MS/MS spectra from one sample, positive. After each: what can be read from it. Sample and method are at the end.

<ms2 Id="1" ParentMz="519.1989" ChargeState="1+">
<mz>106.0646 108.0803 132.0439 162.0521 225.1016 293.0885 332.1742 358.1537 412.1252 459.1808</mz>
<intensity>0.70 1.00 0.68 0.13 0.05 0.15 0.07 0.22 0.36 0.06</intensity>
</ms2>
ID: Ion C29H26F3N4O2+, likely [M+H]+ of C29H25F3N4O2; structure open. Class: Benzene and substituted derivatives. Confidence 0.86. Retention 569 s.
Assigned peaks: 106.0646 C7H8N+; 108.0803 C7H10N+; 132.0439 C8H6NO+; 162.0521 C7H7F3N+; 293.0885 C15H12F3N2O+; 332.1742 C21H22N3O+; 358.1537 C22H20N3O2+

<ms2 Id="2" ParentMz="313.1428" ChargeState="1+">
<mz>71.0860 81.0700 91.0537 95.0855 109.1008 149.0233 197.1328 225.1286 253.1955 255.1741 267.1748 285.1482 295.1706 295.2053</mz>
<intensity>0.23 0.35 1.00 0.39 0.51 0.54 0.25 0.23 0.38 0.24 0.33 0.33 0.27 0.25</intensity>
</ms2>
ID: [M+H]+ of C19H20O4; a weak lead is Benzyl butyl phthalate, CCCCOC(=O)c1ccccc1C(=O)OCc1ccccc1 or something close to it. Class: Benzene and substituted derivatives. Confidence 0.58. Retention 580 s.
Chance of each structure for C19H20O4 [M+H]+: Benzyl butyl phthalate, CCCCOC(=O)c1ccccc1C(=O)OCc1ccccc1, p=58%; none of these, p=42%
Assigned peaks: 71.0860 C5H11+; 81.0700 C6H9+; 91.0537 C7H7+; 95.0855 C7H11+; 109.1008 C8H13+; 149.0233 C8H5O3+; 285.1482 C18H21O3+ loss of CO

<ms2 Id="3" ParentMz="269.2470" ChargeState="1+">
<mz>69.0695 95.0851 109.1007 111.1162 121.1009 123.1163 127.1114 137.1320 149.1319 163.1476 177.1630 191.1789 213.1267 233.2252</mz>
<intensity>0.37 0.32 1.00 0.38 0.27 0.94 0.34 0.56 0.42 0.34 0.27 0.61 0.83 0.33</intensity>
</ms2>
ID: Ion C17H33O2+, likely [M+H]+ of C17H32O2; structure open. Confidence 0.80. Retention 580 s.
Chance of each structure for C17H32O2 [M+H]+: CC(O)CC1C(C)(O)CCC2C(C)(C)CCCC21C, p=12%; CC1CC(C)(C)C2CCC(C)(O)C(CCO)C2(C)C1, p=3%; none of these, p=85%
Assigned peaks: 69.0695 C5H9+; 95.0851 C7H11+; 109.1007 C8H13+; 111.1162 C8H15+; 121.1009 C9H13+; 123.1163 C9H15+; 127.1114 C8H15O+; 137.1320 C10H17+; 191.1789 C14H23+ loss of C3H10O2; 233.2252 C17H29+ loss of 2 H2O

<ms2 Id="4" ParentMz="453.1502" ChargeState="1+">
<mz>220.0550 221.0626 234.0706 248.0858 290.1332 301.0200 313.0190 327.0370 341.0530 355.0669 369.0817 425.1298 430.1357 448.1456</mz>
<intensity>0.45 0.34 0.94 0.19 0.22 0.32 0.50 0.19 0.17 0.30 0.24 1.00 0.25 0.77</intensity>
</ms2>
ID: No formula scored well. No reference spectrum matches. Retention 580 s.

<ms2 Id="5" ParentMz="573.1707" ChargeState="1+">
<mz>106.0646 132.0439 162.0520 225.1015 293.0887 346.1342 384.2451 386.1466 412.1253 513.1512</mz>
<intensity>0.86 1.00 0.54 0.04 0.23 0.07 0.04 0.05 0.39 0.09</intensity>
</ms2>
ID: Tentatively O=C(Nc1ccc(Cc2ccc(NC(=O)Nc3ccccc3C(F)(F)F)cc2)cc1)Nc1ccccc1C(F)(F)F (C29H22F6N4O2, [M+H]+). Class: Benzene and substituted derivatives. Confidence 0.56. Retention 581 s.
Chance of each structure for C29H22F6N4O2 [M+H]+: O=C(Nc1ccc(Cc2ccc(NC(=O)Nc3ccccc3C(F)(F)F)cc2)cc1)Nc1ccccc1C(F)(F)F, p=56%; O=C(Nc1ccc(Cc2ccc(NC(=O)Nc3cccc(C(F)(F)F)c3)cc2)cc1)Nc1cccc(C(F)(F)F)c1, p=11%; none of these, p=33%
Assigned peaks: 106.0646 C7H8N+; 132.0439 C8H6NO+; 162.0520 C7H7F3N+; 225.1015 C14H13N2O+; 293.0887 C15H12F3N2O+; 412.1253 C22H17F3N3O2+

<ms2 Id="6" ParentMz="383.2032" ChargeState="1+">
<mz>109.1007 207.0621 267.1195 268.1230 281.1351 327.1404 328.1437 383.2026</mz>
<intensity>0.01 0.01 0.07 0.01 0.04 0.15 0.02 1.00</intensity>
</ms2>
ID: Likely Tributyl citrate, CCCCOC(=O)CC(O)(CC(=O)OCCCC)C(=O)OCCCC (C18H32O7, [M+Na]+). Class: Carboxylic acids and derivatives. Confidence 0.86. Retention 582 s.
Chance of each structure for C18H32O7 [M+Na]+: Tributyl citrate, CCCCOC(=O)CC(O)(CC(=O)OCCCC)C(=O)OCCCC, p=86%; tris(2-methylpropyl) 2-hydroxypropane-1,2,3-tricarboxylate, CC(C)COC(=O)CC(O)(CC(=O)OCC(C)C)C(=O)OCC(C)C, p=6%; none of these, p=8%
Assigned peaks: 109.1007 C8H13+; 207.0621 C9H12NaO4+; 267.1195 C12H20NaO5+; 281.1351 C13H22NaO5+; 327.1404 C14H24NaO7+ loss of C4H8; 383.2026 C18H32NaO7+ precursor

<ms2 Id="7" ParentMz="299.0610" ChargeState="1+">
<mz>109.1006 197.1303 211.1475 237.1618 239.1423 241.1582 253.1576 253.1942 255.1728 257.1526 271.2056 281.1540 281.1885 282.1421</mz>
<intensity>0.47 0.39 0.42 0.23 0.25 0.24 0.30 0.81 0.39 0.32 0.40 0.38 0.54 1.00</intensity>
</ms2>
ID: No formula scored well. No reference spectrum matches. Retention 582 s.

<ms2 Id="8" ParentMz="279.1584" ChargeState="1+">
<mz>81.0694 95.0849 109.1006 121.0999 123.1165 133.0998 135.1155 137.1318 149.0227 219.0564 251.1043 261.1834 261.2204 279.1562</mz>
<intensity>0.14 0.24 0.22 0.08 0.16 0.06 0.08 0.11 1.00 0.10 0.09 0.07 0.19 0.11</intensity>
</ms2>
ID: Ion C16H23O4+, likely [M+H]+ of C16H22O4; structure open. Class: Benzene and substituted derivatives. Confidence 0.90. Retention 585 s.
Chance of each structure for C16H22O4 [M+H]+: Dibutyl phthalate, CCCCOC(=O)c1ccccc1C(=O)OCCCC, p=11%; Octyl hydrogen phthalate, CCCCCCCCOC(=O)c1ccccc1C(=O)O, p=3%; none of these, p=86%
Assigned peaks: 81.0694 C6H9+; 95.0849 C7H11+; 109.1006 C8H13+; 121.0999 C9H13+; 123.1165 C9H15+; 133.0998 C10H13+; 135.1155 C10H15+; 137.1318 C10H17+; 149.0227 C8H5O3+; 279.1562 C16H23O4+ precursor

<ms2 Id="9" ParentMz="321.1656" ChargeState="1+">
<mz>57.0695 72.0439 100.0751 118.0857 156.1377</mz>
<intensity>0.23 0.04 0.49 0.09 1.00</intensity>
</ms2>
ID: By mass alone: 156.1377 C9H18NO+, 118.0857 C5H12NO2+, 100.0751 C5H10NO+, 57.0695 C4H9+. Formula candidates: C13H25N2O7+ (96% of fragment height); C14H29N2O2S2+ (96% of fragment height). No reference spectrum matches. Retention 587 s.

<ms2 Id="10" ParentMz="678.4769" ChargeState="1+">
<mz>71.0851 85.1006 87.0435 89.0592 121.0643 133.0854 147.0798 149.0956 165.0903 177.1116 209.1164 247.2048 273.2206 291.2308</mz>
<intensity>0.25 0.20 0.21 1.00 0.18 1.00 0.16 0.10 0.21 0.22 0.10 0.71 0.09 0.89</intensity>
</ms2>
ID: [M+NH4]+ of C35H64O11; a weak lead is CCCCCCCCCc1ccc(OCCOCCOCCOCCOCCOCCOCCOCCOCCOCCO)cc1 or something close to it. Class: Phenol ethers. Confidence 0.52. Retention 592 s.
Chance of each structure for C35H64O11 [M+NH4]+: CCCCCCCCCc1ccc(OCCOCCOCCOCCOCCOCCOCCOCCOCCOCCO)cc1, p=18%; CCCCCCC(C)(C)c1ccc(OCCOCCOCCOCCOCCOCCOCCOCCOCCOCCO)cc1, p=14%; CC(C)CC(C)CC(C)c1ccc(OCCOCCOCCOCCOCCOCCOCCOCCOCCOCCO)cc1, p=6%; none of these, p=62%
Assigned peaks: 71.0851 C5H11+; 85.1006 C6H13+; 87.0435 C4H7O2+; 89.0592 C4H9O2+; 121.0643 C8H9O+; 133.0854 C6H13O3+; 147.0798 C10H11O+; 149.0956 C10H13O+; 165.0903 C10H13O2+; 177.1116 C8H17O4+; 209.1164 C12H17O3+; 247.2048 C17H27O+; 273.2206 C19H29O+; 291.2308 C19H31O2+

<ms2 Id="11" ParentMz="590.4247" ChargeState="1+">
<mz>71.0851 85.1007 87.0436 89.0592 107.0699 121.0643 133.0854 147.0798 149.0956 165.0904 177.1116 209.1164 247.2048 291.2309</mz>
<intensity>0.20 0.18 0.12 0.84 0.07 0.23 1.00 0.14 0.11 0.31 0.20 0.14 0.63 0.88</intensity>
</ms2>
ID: [M+NH4]+ of C31H56O9; a weak lead is CCCCCCCCCc1ccc(OCCOCCOCCOCCOCCOCCOCCOCCO)cc1 or something close to it. Class: Phenol ethers. Confidence 0.52. Retention 594 s.
Chance of each structure for C31H56O9 [M+NH4]+: CCCCCCCCCc1ccc(OCCOCCOCCOCCOCCOCCOCCOCCO)cc1, p=30%; CCCCCCC(C)(C)c1ccc(OCCOCCOCCOCCOCCOCCOCCOCCO)cc1, p=20%; none of these, p=50%
Assigned peaks: 71.0851 C5H11+; 85.1007 C6H13+; 87.0436 C4H7O2+; 107.0699 C4H11O3+; 121.0643 C8H9O+; 147.0798 C10H11O+; 149.0956 C10H13O+; 165.0904 C10H13O2+; 209.1164 C12H17O3+; 247.2048 C17H27O+; 291.2309 C19H31O2+

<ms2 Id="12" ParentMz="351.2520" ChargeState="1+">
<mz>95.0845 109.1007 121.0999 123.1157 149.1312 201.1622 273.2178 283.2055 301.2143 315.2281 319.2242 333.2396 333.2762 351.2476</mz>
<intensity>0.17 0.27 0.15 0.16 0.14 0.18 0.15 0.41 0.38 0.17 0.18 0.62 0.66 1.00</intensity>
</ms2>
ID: By mass alone: 109.1007 C8H13+. No formula scored well. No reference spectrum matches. Retention 599 s.

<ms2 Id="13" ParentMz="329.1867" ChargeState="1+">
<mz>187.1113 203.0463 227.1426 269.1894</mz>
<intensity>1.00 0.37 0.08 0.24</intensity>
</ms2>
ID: Formula candidates: C22H26NaO+ (100% of fragment height). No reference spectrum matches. Retention 600 s.

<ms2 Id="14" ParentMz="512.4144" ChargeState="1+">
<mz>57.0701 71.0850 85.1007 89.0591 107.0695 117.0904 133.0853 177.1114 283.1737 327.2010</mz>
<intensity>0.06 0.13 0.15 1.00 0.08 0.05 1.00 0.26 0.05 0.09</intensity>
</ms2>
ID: [M+NH4]+ of C26H54O8; a weak lead is Dodecylheptaglycol, CCCCCCCCCCCCOCCOCCOCCOCCOCCOCCOCCO or something close to it. Class: Organooxygen compounds. Confidence 0.69. Retention 608 s.
Chance of each structure for C26H54O8 [M+NH4]+: Dodecylheptaglycol, CCCCCCCCCCCCOCCOCCOCCOCCOCCOCCOCCO, p=69%; none of these, p=31%
Assigned peaks: 57.0701 C4H9+; 71.0850 C5H11+; 85.1007 C6H13+; 89.0591 C4H9O2+; 107.0695 C4H11O3+; 117.0904 C6H13O2+; 133.0853 C6H13O3+; 177.1114 C8H17O4+; 283.1737 C12H27O7+; 327.2010 C14H31O8+

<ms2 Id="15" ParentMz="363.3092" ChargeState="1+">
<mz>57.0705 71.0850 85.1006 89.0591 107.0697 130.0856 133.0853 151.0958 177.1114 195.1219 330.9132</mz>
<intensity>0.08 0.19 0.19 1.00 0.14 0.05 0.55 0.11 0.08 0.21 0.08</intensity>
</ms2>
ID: [M+H]+ of C20H42O5; a weak lead is 3,6,9,12-Tetraoxatetracosan-1-ol, CCCCCCCCCCCCOCCOCCOCCOCCO or something close to it. Class: Organooxygen compounds. Confidence 0.55. Retention 610 s.
Chance of each structure for C20H42O5 [M+H]+: 3,6,9,12-Tetraoxatetracosan-1-ol, CCCCCCCCCCCCOCCOCCOCCOCCO, p=55%; none of these, p=45%
Assigned peaks: 57.0705 C4H9+; 71.0850 C5H11+; 85.1006 C6H13+; 107.0697 C4H11O3+; 151.0958 C6H15O4+; 195.1219 C8H19O5+

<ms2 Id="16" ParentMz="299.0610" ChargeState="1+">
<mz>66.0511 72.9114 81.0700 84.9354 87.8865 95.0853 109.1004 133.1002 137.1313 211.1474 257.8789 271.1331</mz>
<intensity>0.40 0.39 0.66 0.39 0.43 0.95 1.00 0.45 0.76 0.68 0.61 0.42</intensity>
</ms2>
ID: Best ion formula, uncertain: C9H15O11+. May be an in-source fragment. Retention 615 s.

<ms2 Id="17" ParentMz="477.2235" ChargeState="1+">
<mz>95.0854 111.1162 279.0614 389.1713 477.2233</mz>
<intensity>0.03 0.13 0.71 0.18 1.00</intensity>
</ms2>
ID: [M+Na]+ of C27H34O6; a weak lead is CC(C)C(=O)OCC(C)(C)C(OC(=O)c1ccccc1C(=O)OCc1ccccc1)C(C)C or something close to it. Class: Benzene and substituted derivatives. Confidence 0.53. Retention 626 s.
Chance of each structure for C27H34O6 [M+Na]+: CC(C)C(=O)OCC(C)(C)C(OC(=O)c1ccccc1C(=O)OCc1ccccc1)C(C)C, p=53%; CCCC(=O)OCC(C)(C)C(OC(=O)c1ccccc1C(=O)OCc1ccccc1)C(C)C, p=8%; CC(C)C(=O)OC(C(C)C)C(C)(C)COC(=O)c1ccccc1C(=O)OCc1ccccc1 (in silico), p=3%; none of these, p=36%
Assigned peaks: 95.0854 C7H11+; 111.1162 C8H15+; 279.0614 C15H12NaO4+; 389.1713 C23H26NaO4+ loss of C4H8O2; 477.2233 C27H34NaO6+ precursor

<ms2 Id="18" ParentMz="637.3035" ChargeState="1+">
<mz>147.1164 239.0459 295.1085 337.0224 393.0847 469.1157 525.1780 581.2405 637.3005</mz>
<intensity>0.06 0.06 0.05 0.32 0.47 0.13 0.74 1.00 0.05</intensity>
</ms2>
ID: Best ion formula, uncertain: C33H51O8P2+. Confidence 0.58. Retention 630 s.
Chance of each structure for C33H50O8P2 [M+H]+: CC(C)(C)c1ccc(OP2(=O)OCC3(CO2)COP(=O)(Oc2ccc(C(C)(C)C)cc2C(C)(C)C)OC3)c(C(C)(C)C)c1, p=47%; none of these, p=53%
Assigned peaks: 147.1164 C11H15+; 239.0459 C11H12O4P+; 295.1085 C15H20O4P+; 337.0224 C11H15O8P2+; 393.0847 C15H23O8P2+; 469.1157 C21H27O8P2+; 525.1780 C25H35O8P2+; 581.2405 C29H43O8P2+ loss of C4H8; 637.3005 C33H51O8P2+ precursor

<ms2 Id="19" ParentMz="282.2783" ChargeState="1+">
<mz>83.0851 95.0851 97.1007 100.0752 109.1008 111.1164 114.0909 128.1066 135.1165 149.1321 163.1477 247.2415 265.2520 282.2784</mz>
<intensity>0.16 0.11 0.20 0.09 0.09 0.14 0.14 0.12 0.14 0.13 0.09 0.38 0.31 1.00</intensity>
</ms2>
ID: Tentatively the lipid FA 18:1 amide (C18H35NO, [M+H]+). Confidence 0.51. Retention 632 s.
Assigned peaks: 83.0851 C6H11+; 95.0851 C7H11+; 97.1007 C7H13+; 100.0752 C5H10NO+; 109.1008 C8H13+; 111.1164 C8H15+; 114.0909 C6H12NO+; 128.1066 C7H14NO+; 135.1165 C10H15+; 149.1321 C11H17+; 247.2415 C18H31+ loss of H2O + NH3; 265.2520 C18H33O+ loss of NH3; 282.2784 C18H36NO+ precursor

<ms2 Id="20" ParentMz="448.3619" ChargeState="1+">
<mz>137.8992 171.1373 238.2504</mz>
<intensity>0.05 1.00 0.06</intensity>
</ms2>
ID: Best ion formula, uncertain: C24H50NO6+. A better scan would help confirm this. Confidence 0.73. Retention 634 s.
Assigned peaks: 171.1373 C10H19O2+

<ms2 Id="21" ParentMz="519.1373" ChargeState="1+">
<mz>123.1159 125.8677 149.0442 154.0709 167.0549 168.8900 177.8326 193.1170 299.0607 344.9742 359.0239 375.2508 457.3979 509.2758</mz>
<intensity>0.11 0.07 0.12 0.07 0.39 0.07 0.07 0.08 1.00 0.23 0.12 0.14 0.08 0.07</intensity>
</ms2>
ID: Likely siloxane background ion. A better scan would help confirm this. Confidence 0.93. Retention 639 s.

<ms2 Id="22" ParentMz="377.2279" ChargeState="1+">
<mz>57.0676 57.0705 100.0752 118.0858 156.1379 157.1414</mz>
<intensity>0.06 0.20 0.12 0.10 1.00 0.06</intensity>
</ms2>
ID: By mass alone: 156.1379 C9H18NO+, 118.0858 C5H12NO2+, 100.0752 C5H10NO+. Formula candidates: C17H33N2O7+ (64% of fragment height). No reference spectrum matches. Retention 640 s.

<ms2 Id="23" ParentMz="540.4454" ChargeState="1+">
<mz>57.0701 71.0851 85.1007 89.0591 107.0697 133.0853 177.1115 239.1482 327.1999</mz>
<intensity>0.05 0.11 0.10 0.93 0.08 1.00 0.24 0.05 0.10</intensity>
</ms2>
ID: [M+NH4]+ of C28H58O8; a weak lead is CCCCCCCCCCCCCCOCCOCCOCCOCCOCCOCCOCCO or something close to it. Class: Organooxygen compounds. Confidence 0.58. Retention 641 s.
Chance of each structure for C28H58O8 [M+NH4]+: CCCCCCCCCCCCCCOCCOCCOCCOCCOCCOCCOCCO, p=58%; none of these, p=42%
Assigned peaks: 57.0701 C4H9+; 71.0851 C5H11+; 85.1007 C6H13+; 107.0697 C4H11O3+; 239.1482 C10H23O6+; 327.1999 C14H31O8+

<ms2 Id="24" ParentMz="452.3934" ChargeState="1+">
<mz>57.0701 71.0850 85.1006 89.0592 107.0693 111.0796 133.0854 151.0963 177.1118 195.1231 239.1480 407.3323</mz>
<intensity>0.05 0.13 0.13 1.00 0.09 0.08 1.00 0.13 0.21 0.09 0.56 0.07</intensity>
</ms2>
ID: [M+NH4]+ of C24H50O6; probably CCCCCCCCCCCCCCOCCOCCOCCOCCOCCO or a near isomer. Class: Organooxygen compounds. Confidence 0.73. Retention 645 s.
Chance of each structure for C24H50O6 [M+NH4]+: CCCCCCCCCCCCCCOCCOCCOCCOCCOCCO, p=73%; none of these, p=27%
Assigned peaks: 57.0701 C4H9+; 71.0850 C5H11+; 85.1006 C6H13+; 107.0693 C4H11O3+; 111.0796 C7H11O+; 151.0963 C6H15O4+; 239.1480 C10H23O6+

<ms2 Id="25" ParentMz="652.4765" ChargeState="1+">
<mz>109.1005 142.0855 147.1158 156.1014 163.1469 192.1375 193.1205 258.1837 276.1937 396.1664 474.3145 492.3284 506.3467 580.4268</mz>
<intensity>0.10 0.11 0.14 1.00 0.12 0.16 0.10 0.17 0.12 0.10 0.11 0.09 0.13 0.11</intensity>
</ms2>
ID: Best ion formula, uncertain: C37H66NO8+. Confidence 0.57. Retention 648 s.
Assigned peaks: 109.1005 C8H13+; 147.1158 C11H15+; 156.1014 C8H14NO2+; 163.1469 C12H19+; 192.1375 C12H18NO+; 258.1837 C17H24NO+; 506.3467 C29H48NO6+

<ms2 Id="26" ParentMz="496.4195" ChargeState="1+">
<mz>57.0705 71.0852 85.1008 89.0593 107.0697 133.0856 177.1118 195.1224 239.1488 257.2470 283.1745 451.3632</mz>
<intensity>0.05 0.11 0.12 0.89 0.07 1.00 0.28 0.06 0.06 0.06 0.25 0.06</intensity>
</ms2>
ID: Ion C26H58NO7+, likely [M+NH4]+ of C26H54O7; structure open. Confidence 0.88. Retention 649 s.
Chance of each structure for C26H54O7 [M+NH4]+: 3,6,9,12,15,18-Hexaoxadotriacontan-1-ol, CCCCCCCCCCCCCCOCCOCCOCCOCCOCCOCCO, p=30%; CCCCCCCCCCCCC(C)OCCOCCOCCOCCOCCOCCO (in silico), p=7%; none of these, p=63%
Assigned peaks: 57.0705 C4H9+; 71.0852 C5H11+; 85.1008 C6H13+; 107.0697 C4H11O3+; 195.1224 C8H19O5+; 239.1488 C10H23O6+; 257.2470 C16H33O2+; 283.1745 C12H27O7+

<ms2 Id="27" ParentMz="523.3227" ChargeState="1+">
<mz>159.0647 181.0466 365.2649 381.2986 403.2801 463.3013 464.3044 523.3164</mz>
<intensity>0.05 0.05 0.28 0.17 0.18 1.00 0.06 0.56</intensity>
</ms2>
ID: Precursor loses C2H4O2 to 463.3013. Formula candidates: C27H48NaO8+ (84% of fragment height). The first would be C27H48O8 as [M+Na]+. If C27H48NaO8+: main product ions: 463.3013 C25H44NaO6+, 403.2801 C23H40NaO4+, 381.2986 C23H41O4+, 365.2649 C20H38NaO4+, 181.0466 C7H10NaO4+, 159.0647 C7H11O4+. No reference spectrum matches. Retention 650 s.

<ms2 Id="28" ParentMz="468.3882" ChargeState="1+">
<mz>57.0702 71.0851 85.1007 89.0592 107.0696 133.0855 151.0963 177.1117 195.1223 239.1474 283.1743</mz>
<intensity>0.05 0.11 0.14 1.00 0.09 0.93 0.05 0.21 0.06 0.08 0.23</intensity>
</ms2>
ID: Ion C24H54NO7+, likely [M+NH4]+ of C24H50O7; structure open. Class: Organooxygen compounds. Confidence 0.82. Retention 652 s.
Chance of each structure for C24H50O7 [M+NH4]+: Hexaethylene glycol monododecyl ether, CCCCCCCCCCCCOCCOCCOCCOCCOCCOCCO, p=38%; CCCCCCCCCCC(C)OCCOCCOCCOCCOCCOCCO (in silico), p=5%; none of these, p=57%
Assigned peaks: 57.0702 C4H9+; 71.0851 C5H11+; 85.1007 C6H13+; 107.0696 C4H11O3+; 151.0963 C6H15O4+; 195.1223 C8H19O5+; 239.1474 C10H23O6+; 283.1743 C12H27O7+

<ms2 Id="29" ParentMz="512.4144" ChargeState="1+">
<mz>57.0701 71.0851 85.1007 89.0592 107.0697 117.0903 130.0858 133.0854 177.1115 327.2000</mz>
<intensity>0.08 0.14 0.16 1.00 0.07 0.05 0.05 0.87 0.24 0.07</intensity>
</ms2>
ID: [M+NH4]+ of C26H54O8; a weak lead is Dodecylheptaglycol, CCCCCCCCCCCCOCCOCCOCCOCCOCCOCCOCCO or something close to it. Class: Organooxygen compounds. Confidence 0.69. Retention 654 s.
Chance of each structure for C26H54O8 [M+NH4]+: Dodecylheptaglycol, CCCCCCCCCCCCOCCOCCOCCOCCOCCOCCOCCO, p=69%; none of these, p=31%
Assigned peaks: 57.0701 C4H9+; 71.0851 C5H11+; 85.1007 C6H13+; 89.0592 C4H9O2+; 107.0697 C4H11O3+; 117.0903 C6H13O2+; 133.0854 C6H13O3+; 177.1115 C8H17O4+; 327.2000 C14H31O8+

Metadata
Source given for the study: environmental samples
MS platform: LTQ Orbitrap Elite
Sample: method: LC-MS/MS positive mode, LTQ Orbitrap Elite; latitude and longitude as deposited: 32.87 N, 117.25 W; material: aerosol; setting: coastal air
Data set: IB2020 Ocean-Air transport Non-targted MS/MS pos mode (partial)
Tags: Non-targted MS/MS, DOM, Aerosols, Anthropogenic pollution
Repository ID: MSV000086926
